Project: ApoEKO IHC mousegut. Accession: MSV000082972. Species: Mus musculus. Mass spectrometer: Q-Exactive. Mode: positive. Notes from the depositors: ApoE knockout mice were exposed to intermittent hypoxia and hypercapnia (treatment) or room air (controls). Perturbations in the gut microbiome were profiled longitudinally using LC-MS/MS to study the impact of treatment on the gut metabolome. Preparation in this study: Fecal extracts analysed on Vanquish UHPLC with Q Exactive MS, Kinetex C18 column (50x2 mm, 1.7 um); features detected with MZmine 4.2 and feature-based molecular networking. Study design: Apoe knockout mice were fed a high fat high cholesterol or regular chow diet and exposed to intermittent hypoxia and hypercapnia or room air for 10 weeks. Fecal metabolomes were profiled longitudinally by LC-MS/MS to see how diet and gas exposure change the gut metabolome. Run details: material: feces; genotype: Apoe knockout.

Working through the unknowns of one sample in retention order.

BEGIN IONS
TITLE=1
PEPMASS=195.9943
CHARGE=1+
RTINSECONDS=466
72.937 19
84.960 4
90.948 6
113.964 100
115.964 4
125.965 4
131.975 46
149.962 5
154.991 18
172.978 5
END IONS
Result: Reads as inorganic or metal-containing ion. Confidence 0.80.

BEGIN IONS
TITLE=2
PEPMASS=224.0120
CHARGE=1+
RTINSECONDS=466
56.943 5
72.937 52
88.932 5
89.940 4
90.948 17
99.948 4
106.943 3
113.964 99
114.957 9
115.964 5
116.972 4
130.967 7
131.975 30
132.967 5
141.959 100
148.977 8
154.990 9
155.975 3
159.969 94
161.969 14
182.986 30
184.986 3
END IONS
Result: Reads as inorganic or metal-containing ion. Confidence 0.80.

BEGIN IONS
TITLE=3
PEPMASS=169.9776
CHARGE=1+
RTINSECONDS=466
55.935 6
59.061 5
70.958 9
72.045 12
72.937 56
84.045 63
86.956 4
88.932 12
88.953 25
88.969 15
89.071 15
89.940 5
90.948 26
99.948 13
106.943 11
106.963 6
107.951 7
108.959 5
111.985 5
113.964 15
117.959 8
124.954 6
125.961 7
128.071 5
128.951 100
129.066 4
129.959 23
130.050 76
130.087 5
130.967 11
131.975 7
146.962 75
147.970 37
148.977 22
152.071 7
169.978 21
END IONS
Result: Reads as inorganic or metal-containing ion. Confidence 0.80.
